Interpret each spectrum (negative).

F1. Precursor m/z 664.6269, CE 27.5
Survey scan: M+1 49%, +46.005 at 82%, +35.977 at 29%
strong (>30%): 267.2336 [C17H31O2-] 365.3425 [C24H45O2-] 408.3849 [C26H50NO2-] 420.3842 [C27H50NO2-] 664.6276 [C42H82NO4- precursor]
medium (5-30%): 91.9724 91.9783 255.2330 [C16H31O2-] 280.2634 [C18H34NO-] 364.3583 [C24H46NO-] 390.3734 [C26H48NO-] 406.3676 [C26H48NO2-] 628.6042 [C42H78NO2- (loss of 2 H2O)]
weak (<5%): 55.9161 72.9487 188.1398
Interpretation: Tentatively the lipid Cer 42:1;O3 (C42H83NO4, [M-H]-). Retention time: 15.7 min.

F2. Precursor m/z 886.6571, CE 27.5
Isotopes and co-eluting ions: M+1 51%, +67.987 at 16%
strong (>30%): 279.2332 [C18H31O2-] 339.3272 [C22H43O2-]
medium (5-30%): 91.9724 91.9773 201.1444 524.1345 583.7380 826.6589
Interpretation: Likely formula C48H92NO8P ([M+HCOO]-, ion C49H93NO10P-). A better scan would help confirm this. Retention time: 15.7 min.

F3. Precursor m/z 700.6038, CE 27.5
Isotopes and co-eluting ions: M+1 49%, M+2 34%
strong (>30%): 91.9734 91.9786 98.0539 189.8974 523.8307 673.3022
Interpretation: Composition C42H83ClNO4-; not identified further. This ion alone may not settle the call. Much of the strong signal is not assigned to this ion. Retention time: 15.7 min.

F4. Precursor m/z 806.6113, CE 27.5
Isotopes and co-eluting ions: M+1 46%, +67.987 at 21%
strong (>30%): 91.9742 331.2648 [C22H35O2-]
medium (5-30%): 80.1063 157.1818 329.2492 [C22H33O2-] 410.7118 617.0571 694.6110
Interpretation: Tentatively the lipid PE O-42:5 (C47H86NO7P, [M-H]-). A better scan would help confirm this. Retention time: 15.8 min.

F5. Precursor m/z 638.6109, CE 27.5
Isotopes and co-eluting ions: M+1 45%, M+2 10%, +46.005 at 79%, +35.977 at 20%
strong (>30%): 267.2332 [C17H31O2-] 339.3269 [C22H43O2-] 382.3696 [C24H48NO2-] 394.3688 [C25H48NO2-] 638.6093 [C40H80NO4- precursor]
medium (5-30%): 91.9767 255.2330 [C16H31O2-] 338.3426 [C22H44NO-] 364.3594 [C24H46NO-] 380.3532 [C24H46NO2-] 602.5908 [C40H76NO2- (loss of 2 H2O)] 620.5967 [C40H78NO3- (loss of H2O)]
weak (<5%): 225.2225 [C15H29O-] 241.9952 253.2176 278.1548 279.2318 280.2645 [C18H34NO-] 284.2582 293.8823 303.7641 316.2861 321.3149 376.3585 389.2571
Interpretation: Tentative composition C40H80NO4-. This ion alone may not settle the call. Retention time: 15.9 min.

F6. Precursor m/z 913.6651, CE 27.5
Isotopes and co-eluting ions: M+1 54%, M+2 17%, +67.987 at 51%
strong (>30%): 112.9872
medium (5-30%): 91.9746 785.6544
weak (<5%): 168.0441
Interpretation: Tentative composition C48H95N2NaO10P-. This ion alone may not settle the call. Retention time: 16.0 min.

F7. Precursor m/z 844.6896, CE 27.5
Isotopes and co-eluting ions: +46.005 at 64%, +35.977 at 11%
strong (>30%): 59.0137 [C2H3O2-] 89.0250 [C3H5O3-] 101.0257 [C4H5O3-] 119.0366 [C4H7O4-] 438.3952 [C27H52NO3-]
medium (5-30%): 71.0140 [C3H3O2-] 71.0274 91.9719 91.9785 113.0260 [C5H5O3-] 177.8205 329.7731 337.3465 [C23H45O-] 383.3505 583.6153 672.7912 682.6400 [C42H84NO5-] 771.6545
Interpretation: Likely formula C48H95NO10 ([M-H]-, ion C48H94NO10-). Retention time: 16.0 min.

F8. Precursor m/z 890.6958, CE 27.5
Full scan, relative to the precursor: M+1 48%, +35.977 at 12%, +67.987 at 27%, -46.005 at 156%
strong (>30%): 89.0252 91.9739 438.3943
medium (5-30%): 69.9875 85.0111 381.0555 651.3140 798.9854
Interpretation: Tentative composition C49H96NO12-. A better scan would help confirm this. Retention time: 16.0 min.

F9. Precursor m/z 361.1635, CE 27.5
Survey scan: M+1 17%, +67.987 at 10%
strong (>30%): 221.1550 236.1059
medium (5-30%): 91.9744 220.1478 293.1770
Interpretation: Candidate ion formulas, none certain: C20H25O6- (100% of fragment height). Retention time: 16.0 min.

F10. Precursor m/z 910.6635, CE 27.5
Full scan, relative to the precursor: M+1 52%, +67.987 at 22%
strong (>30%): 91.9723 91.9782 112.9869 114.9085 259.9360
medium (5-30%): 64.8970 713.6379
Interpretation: Composition C49H91F3NO10-; not identified further. This ion alone may not settle the call. Much of the strong signal is not assigned to this ion. Retention time: 16.2 min.

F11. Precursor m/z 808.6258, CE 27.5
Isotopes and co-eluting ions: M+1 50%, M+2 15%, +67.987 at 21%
strong (>30%): 331.2644 [C22H35O2-]
medium (5-30%): 494.3620 [C25H53NO6P-]
weak (<5%): 91.9736 91.9782 476.3496
Interpretation: Tentatively the lipid PE O-42:4 (C47H88NO7P, [M-H]-). Retention time: 16.2 min.

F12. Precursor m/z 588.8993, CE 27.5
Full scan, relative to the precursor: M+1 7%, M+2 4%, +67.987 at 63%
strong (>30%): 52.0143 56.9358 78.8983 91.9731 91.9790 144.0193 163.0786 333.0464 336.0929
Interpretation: Reads as inorganic or metal-containing ion. A better scan would help confirm this. Retention time: 16.2 min.

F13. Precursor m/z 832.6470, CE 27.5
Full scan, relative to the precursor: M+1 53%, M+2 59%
strong (>30%): 303.2325 [C20H31O2-]
medium (5-30%): 91.9724 91.9783 109.8784 187.9196 188.1894 281.2488 [C18H33O2-] 317.3591 327.2312 412.7231 440.8530 470.1571 546.3921 [C30H57ClNO5-]
Interpretation: Likely the lipid HexCer 41:1;O2 (C47H91NO8, [M+Cl]-). This ion alone may not settle the call. Retention time: 16.3 min.

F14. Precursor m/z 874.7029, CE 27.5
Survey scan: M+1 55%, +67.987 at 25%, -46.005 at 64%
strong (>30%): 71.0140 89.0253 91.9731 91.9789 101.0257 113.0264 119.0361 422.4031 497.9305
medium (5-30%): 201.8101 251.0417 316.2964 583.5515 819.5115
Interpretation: Small ions: 89.0253 C3H5O3-, 71.0140 C3H3O2-. Possible markers: 89.0253 (lactate). Retention time: 16.3 min.

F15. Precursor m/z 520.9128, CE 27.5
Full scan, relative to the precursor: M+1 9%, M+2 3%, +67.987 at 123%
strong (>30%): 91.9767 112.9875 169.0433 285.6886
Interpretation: Reads as inorganic or metal-containing ion. Retention time: 16.3 min.

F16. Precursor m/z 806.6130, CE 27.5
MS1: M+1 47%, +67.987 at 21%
strong (>30%): 303.2331 [C20H31O2-]
medium (5-30%): 91.9760 259.2440 [C19H31-] 395.6902 414.1731 520.3784 [C27H55NO6P-] 806.6099 [C47H85NO7P- precursor]
weak (<5%): 77.9568 113.9649 122.8793 131.8231 140.0125 [C2H7NO4P-] 294.0462 388.6977 499.2671 520.1498
Interpretation: Likely formula C47H86NO7P ([M-H]-, ion C47H85NO7P-). Retention time: 16.4 min.

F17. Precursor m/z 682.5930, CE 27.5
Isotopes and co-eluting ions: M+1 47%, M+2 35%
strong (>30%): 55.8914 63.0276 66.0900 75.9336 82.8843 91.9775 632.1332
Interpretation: Composition C42H81ClNO3-; not identified further. This ion alone may not settle the call. Much of the strong signal is not assigned to this ion. Retention time: 16.5 min.

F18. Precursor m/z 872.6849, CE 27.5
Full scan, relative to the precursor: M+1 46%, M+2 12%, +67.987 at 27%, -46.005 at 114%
strong (>30%): 91.9762 812.6683 [C47H90NO9- (loss of C2H4O2)]
medium (5-30%): 69.9136 109.9535 281.2479 [C18H33O2-] 663.8744 697.5170 [C39H71NO9-•]
Interpretation: Tentative composition C49H94NO11-. A better scan would help confirm this. Retention time: 16.6 min.

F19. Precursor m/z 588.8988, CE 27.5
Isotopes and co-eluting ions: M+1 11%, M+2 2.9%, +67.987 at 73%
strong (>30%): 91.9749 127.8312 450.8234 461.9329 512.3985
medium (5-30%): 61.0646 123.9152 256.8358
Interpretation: Reads as inorganic or metal-containing ion. Retention time: 16.6 min.

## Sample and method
Sample origin: Mus musculus
Mass spectrometer: Thermo Q Exactive Orbitrap
Sample metadata: material: blood plasma; treatment: vehicle; medium: control diet; sample source: Plasma; chromatography: Reversed phase; Thermo Acclaim C30 (150 x 2.1mm,3um); diet: ctrl
Data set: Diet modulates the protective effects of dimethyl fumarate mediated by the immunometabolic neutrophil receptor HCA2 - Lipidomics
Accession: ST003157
